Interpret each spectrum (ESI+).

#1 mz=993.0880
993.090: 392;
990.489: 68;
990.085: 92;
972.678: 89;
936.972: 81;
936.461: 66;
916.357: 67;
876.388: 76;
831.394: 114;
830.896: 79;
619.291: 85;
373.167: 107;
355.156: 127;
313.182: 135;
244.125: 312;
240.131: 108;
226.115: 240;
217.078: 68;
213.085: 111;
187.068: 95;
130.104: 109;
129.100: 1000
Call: Not annotated. It comes off at 2.9 min.

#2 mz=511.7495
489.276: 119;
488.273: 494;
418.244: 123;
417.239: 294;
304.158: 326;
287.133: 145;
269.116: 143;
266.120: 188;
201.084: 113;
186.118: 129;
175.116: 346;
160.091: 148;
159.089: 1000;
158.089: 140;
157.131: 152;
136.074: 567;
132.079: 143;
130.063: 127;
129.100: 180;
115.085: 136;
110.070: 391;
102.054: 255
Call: Low-mass fragments fit 115.085 C5H11N2O+, 102.054 C4H8NO2+. It comes off at 3.0 min.

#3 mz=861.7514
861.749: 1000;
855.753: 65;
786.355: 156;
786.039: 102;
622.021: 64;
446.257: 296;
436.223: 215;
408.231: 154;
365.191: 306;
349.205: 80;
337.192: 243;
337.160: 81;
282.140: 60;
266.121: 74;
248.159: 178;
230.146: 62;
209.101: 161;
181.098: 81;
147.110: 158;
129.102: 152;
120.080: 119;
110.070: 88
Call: No annotation. It comes off at 4.1 min.

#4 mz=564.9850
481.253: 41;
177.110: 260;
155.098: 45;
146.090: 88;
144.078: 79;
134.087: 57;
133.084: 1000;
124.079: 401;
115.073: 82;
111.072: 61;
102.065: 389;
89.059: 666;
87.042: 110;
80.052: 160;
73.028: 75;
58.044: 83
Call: Low-mass fragments fit 89.059 C4H9O2+, 87.042 C4H7O2+, 73.028 C3H5O2+. Commonly read as 89.059 (polyethylene glycol unit), though other structures fit. It comes off at 4.3 min.

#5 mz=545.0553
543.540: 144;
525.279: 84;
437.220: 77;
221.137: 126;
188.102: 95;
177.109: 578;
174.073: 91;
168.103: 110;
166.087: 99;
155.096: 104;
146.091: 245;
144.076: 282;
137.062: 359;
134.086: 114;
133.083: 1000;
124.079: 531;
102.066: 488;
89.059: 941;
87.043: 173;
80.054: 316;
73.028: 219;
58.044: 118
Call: Low-mass fragments fit 89.059 C4H9O2+, 87.043 C4H7O2+, 73.028 C3H5O2+. Commonly read as 89.059 (polyethylene glycol unit), though other structures fit. It comes off at 4.5 min.

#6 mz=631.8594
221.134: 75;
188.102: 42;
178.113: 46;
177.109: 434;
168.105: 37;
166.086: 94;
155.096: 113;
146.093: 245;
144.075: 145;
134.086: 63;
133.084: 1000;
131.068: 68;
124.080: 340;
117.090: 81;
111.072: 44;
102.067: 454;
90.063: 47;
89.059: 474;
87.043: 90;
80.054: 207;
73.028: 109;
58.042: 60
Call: Low-mass fragments fit 89.059 C4H9O2+, 87.043 C4H7O2+, 73.028 C3H5O2+. Commonly read as 89.059 (polyethylene glycol unit), though other structures fit. It comes off at 4.6 min.

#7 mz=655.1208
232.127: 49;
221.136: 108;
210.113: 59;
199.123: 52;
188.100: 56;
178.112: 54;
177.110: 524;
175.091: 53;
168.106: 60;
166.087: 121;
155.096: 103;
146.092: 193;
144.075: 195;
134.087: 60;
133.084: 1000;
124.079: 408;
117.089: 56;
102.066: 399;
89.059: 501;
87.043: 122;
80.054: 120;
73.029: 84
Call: Low-mass fragments fit 144.075 C5H10N3O2+, 89.059 C4H9O2+, 87.043 C4H7O2+, 73.029 C3H5O2+. Commonly read as 89.059 (polyethylene glycol unit), though other structures fit. It comes off at 4.6 min.

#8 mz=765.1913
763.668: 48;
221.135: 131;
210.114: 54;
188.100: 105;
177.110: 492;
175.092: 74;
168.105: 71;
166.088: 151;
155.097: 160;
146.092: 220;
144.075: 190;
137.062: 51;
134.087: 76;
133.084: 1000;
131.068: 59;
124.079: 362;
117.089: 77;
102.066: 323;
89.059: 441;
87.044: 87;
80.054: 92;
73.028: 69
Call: Low-mass fragments fit 144.075 C5H10N3O2+, 89.059 C4H9O2+, 87.044 C4H7O2+, 73.028 C3H5O2+. Commonly read as 89.059 (polyethylene glycol unit), though other structures fit. It comes off at 4.7 min.

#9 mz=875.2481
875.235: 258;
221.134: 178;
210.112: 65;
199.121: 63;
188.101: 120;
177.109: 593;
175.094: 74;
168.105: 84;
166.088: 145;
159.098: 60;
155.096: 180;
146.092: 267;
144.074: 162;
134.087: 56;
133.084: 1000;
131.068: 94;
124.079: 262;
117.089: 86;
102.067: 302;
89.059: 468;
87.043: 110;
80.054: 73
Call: Low-mass fragments fit 89.059 C4H9O2+, 87.043 C4H7O2+. Commonly read as 89.059 (polyethylene glycol unit), though other structures fit. It comes off at 4.8 min.

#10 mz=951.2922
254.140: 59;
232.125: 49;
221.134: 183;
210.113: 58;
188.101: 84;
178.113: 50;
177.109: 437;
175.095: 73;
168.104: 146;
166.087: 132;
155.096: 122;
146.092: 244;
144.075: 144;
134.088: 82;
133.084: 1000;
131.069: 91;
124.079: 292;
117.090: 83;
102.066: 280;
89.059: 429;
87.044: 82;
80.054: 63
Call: Low-mass fragments fit 144.075 C5H10N3O2+, 89.059 C4H9O2+, 87.044 C4H7O2+. Commonly read as 89.059 (polyethylene glycol unit), though other structures fit. It comes off at 4.9 min.

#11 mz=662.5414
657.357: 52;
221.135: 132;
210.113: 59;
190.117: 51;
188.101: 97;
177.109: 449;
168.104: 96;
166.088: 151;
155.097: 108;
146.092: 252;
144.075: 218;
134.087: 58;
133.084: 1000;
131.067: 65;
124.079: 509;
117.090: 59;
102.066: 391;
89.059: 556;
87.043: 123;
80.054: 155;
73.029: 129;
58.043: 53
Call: Low-mass fragments fit 144.075 C5H10N3O2+, 89.059 C4H9O2+, 87.043 C4H7O2+, 73.029 C3H5O2+. Commonly read as 89.059 (polyethylene glycol unit), though other structures fit. It comes off at 4.9 min.

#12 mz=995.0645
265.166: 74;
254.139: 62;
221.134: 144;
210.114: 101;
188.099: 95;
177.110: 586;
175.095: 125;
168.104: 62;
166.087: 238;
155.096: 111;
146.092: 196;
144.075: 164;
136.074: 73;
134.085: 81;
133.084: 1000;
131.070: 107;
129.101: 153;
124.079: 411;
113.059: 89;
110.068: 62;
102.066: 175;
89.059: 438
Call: Low-mass fragments fit 144.075 C5H10N3O2+, 89.059 C4H9O2+. Commonly read as 89.059 (polyethylene glycol unit), though other structures fit. It comes off at 4.9 min.

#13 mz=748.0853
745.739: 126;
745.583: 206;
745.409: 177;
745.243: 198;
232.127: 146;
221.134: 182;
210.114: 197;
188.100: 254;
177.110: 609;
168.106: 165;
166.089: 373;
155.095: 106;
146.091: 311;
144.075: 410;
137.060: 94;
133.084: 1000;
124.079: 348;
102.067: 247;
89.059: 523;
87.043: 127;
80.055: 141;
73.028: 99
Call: Low-mass fragments fit 144.075 C5H10N3O2+, 89.059 C4H9O2+, 87.043 C4H7O2+, 73.028 C3H5O2+. Commonly read as 89.059 (polyethylene glycol unit), though other structures fit. It comes off at 4.9 min.

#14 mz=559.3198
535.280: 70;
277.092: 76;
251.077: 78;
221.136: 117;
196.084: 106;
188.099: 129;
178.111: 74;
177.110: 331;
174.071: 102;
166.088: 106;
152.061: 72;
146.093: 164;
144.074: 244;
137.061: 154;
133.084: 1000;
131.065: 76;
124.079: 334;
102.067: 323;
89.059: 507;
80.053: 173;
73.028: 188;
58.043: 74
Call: Low-mass fragments fit 89.059 C4H9O2+, 73.028 C3H5O2+. Commonly read as 89.059 (polyethylene glycol unit), though other structures fit. It comes off at 5.0 min.

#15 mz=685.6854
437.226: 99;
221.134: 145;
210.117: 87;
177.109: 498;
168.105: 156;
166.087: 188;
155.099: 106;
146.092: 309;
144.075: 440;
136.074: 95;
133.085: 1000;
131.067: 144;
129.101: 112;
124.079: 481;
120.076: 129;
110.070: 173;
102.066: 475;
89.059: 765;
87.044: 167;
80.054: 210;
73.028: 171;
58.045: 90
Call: Low-mass fragments fit 144.075 C5H10N3O2+, 89.059 C4H9O2+, 87.044 C4H7O2+, 73.028 C3H5O2+. Commonly read as 89.059 (polyethylene glycol unit), though other structures fit. It comes off at 5.0 min.

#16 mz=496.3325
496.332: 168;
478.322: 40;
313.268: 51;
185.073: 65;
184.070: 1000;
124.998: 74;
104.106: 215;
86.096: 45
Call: Ion formula C24H51NO7P+; adduct and structure open. It comes off at 6.2 min.

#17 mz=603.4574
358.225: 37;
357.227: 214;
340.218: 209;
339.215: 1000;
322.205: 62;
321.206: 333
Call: Ranked ion formulas (unconfirmed): C32H63N2O8+, score 0.09. It comes off at 7.9 min.

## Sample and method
Organism: Homo sapiens
Mass spectrometer: impact
Sample metadata: clinical group: inflammatory bowel disease; material: intestinal biopsy
